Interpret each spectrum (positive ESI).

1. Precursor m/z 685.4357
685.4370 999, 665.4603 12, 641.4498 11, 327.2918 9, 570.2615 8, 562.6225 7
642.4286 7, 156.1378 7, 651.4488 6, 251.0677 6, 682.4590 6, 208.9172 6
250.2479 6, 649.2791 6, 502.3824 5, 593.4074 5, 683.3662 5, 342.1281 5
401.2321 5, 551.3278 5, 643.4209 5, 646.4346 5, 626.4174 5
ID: The ion is C42H63NaO4P+. Another ion of the same compound would help confirm this. Observed at 376 s.

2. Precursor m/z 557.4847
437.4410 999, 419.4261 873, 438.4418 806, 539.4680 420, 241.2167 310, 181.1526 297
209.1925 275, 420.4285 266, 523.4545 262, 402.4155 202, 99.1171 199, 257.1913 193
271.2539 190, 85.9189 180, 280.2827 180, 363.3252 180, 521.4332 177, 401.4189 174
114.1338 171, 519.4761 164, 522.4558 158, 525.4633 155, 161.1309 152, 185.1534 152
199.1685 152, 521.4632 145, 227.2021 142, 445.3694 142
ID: Mass differences fit 2 H2O to 521.4632. By mass alone: 99.1171 C7H15+. Observed at 368 s.

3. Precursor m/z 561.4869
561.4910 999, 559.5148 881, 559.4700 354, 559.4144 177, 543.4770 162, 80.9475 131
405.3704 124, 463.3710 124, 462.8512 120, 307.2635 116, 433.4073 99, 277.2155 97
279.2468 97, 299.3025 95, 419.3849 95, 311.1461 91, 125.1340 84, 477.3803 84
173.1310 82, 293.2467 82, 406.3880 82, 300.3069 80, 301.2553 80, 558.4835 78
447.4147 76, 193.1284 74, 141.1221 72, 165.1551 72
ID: Mass differences fit H2O to 543.4770. Observed at 388 s.

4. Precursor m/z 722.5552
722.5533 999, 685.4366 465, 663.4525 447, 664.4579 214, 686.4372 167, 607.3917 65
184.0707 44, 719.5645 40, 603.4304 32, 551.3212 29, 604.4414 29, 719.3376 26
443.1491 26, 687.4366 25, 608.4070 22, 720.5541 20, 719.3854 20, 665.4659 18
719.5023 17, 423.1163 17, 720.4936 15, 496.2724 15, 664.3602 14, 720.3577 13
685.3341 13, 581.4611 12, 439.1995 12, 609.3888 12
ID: The ion is C40H77NNaO8+. Another ion of the same compound would help confirm this. Much of the strong signal is not assigned to this ion. Observed at 381 s.

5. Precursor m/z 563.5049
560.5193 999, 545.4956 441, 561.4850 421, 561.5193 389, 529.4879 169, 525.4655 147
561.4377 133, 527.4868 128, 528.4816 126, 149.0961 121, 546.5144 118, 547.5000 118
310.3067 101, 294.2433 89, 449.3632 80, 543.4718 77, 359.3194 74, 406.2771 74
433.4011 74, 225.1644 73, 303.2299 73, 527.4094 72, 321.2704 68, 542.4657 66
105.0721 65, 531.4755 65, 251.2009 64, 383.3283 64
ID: Ion formula probably C36H67O4+. This scan alone may not settle the call. Much of the strong signal is not assigned to this ion. Observed at 371 s.

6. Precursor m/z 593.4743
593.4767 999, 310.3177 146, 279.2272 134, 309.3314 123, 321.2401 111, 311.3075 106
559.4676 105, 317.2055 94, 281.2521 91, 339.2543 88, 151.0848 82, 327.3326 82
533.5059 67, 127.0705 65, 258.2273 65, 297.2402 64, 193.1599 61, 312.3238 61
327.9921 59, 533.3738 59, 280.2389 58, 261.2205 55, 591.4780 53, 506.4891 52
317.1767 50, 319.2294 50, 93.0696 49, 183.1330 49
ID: Ion formula probably C36H65O6+. This spectrum alone may not be enough to confirm it. Observed at 384 s.

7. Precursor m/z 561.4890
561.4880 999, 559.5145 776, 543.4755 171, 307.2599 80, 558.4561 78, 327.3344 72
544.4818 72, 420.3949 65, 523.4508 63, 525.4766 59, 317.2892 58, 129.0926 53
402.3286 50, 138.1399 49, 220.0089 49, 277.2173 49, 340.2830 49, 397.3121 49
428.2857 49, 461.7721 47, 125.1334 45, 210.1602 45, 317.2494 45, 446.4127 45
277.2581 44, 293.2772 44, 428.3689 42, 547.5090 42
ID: Ion formula probably C36H65O4+. This scan alone may not settle the call. Observed at 386 s.

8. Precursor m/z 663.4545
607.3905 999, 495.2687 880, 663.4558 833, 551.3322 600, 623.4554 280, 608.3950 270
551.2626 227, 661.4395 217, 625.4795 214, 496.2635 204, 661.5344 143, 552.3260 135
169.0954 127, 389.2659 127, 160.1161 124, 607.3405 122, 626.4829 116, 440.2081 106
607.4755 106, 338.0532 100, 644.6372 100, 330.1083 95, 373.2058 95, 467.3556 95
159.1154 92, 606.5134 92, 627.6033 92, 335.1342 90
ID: [M+H]+ of C42H63O4P; a weak lead is Tris(2,4-di-tert-butylphenyl)phosphate, CC(C)(C)c1ccc(OP(=O)(Oc2ccc(C(C)(C)C)cc2C(C)(C)C)Oc2ccc(C(C)(C)C)cc2C(C)(C)C)c(C(C)(C)C)c1 or something close to it. Observed at 376 s.

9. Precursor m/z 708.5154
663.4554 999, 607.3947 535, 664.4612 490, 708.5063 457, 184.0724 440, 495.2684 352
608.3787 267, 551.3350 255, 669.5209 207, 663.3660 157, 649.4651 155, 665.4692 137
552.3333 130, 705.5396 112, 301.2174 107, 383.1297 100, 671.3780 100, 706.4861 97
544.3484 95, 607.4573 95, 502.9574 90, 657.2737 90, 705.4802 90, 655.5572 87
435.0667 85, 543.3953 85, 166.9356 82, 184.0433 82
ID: Mass differences fit C2H7N to 663.4554. Tentative formulas, best first: C37H75NO9P+, score 0.34. Observed at 380 s.

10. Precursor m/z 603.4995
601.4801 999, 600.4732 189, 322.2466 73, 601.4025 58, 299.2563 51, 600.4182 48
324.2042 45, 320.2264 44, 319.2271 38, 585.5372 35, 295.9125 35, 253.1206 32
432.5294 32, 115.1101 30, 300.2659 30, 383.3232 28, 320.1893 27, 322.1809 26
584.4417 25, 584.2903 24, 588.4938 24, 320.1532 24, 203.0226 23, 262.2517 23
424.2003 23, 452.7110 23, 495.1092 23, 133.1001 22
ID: Ion formula probably C38H67O5+. Observed at 375 s.

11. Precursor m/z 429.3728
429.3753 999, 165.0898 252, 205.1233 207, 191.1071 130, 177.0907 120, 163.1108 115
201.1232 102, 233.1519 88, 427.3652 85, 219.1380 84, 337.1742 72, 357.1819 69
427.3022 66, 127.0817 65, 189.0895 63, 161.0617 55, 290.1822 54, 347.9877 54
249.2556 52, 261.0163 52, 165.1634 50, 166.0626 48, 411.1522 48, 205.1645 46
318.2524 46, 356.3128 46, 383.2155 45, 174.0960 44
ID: By mass alone: 165.1634 C12H21+. Observed at 385 s.

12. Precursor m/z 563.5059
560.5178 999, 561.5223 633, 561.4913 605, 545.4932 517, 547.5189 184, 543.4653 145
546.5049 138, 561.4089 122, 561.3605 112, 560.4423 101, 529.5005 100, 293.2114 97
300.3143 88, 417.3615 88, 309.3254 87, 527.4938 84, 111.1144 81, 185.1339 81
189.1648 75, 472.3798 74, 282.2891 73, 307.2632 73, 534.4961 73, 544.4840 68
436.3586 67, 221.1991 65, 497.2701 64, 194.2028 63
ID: Ion formula probably C36H67O4+. This scan alone may not settle the call. Much of the strong signal is not assigned to this ion. Observed at 373 s.

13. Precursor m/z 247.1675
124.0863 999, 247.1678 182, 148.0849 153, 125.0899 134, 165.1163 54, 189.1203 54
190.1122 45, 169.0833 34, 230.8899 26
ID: Ion formula probably C12H19N6+. This scan alone may not settle the call. Observed at 387 s.
Peak assignments: 124.0863 C6H10N3+ | 247.1678 C12H19N6+ precursor

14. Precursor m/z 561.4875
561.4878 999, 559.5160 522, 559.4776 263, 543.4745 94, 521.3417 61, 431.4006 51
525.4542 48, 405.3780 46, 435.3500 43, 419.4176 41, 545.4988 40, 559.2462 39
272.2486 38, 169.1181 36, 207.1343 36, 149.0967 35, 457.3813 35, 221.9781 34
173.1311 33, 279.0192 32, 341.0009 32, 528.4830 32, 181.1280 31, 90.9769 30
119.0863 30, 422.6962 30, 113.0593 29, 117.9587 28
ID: Ion formula probably C36H65O4+. This scan alone may not settle the call. Observed at 386 s.

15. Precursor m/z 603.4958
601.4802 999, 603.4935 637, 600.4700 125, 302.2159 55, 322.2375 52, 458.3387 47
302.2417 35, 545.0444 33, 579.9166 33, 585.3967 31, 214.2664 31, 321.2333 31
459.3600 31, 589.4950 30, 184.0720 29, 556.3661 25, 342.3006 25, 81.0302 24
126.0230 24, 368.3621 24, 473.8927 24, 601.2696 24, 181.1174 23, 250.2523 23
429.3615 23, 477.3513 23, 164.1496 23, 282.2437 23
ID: Ion formula probably C38H67O5+. Observed at 376 s.

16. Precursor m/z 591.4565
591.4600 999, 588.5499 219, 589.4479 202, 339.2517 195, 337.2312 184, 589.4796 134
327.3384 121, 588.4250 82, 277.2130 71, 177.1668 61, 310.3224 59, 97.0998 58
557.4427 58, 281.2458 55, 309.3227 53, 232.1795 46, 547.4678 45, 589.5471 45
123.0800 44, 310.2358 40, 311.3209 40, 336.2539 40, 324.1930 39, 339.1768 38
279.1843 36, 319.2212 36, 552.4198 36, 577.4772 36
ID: Mass differences fit CO2 to 547.4678. Observed at 370 s.

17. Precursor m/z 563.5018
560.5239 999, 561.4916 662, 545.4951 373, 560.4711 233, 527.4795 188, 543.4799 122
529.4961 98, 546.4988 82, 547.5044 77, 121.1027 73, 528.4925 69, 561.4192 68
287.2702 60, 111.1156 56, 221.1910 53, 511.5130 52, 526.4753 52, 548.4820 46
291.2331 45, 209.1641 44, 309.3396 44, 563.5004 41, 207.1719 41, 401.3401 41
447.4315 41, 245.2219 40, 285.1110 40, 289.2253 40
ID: Ion formula probably C36H67O4+. Observed at 372 s.

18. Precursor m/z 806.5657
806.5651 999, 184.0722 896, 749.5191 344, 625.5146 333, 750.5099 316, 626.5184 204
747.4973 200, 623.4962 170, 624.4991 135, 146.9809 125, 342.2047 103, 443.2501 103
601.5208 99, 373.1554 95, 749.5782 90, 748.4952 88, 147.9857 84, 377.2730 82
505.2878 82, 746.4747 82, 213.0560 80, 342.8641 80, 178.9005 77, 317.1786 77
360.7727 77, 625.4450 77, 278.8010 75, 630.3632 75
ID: Tentatively the lipid PC 38:6 (C46H80NO8P, [M+H]+). Observed at 394 s.
Peak assignments: 184.0722 C5H15NO4P+ | 505.2878 C25H46O8P+ | 624.4991 C40H66NO4+ | 747.4973 C43H72O8P+ | 806.5651 C46H81NO8P+ precursor

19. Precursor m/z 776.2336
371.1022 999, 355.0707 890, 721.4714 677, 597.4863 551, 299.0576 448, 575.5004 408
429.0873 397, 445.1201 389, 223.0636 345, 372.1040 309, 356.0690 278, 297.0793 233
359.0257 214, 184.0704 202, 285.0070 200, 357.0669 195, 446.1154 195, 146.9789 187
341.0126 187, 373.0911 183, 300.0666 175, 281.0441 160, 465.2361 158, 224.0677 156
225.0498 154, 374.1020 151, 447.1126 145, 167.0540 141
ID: Likely siloxane background ion. This scan alone may not settle the call. Observed at 383 s.

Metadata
Organism: Homo sapiens
Mass spectrometer: maXis
Preparation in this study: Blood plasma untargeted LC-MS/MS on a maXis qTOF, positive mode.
Material: blood plasma
Treatment: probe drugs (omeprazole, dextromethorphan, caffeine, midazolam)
Clinical group: before antibiotics
Time: 000 min after dosing
Method: LC-MS/MS positive mode maXis
Study: INN - Drug Metabolism Blood
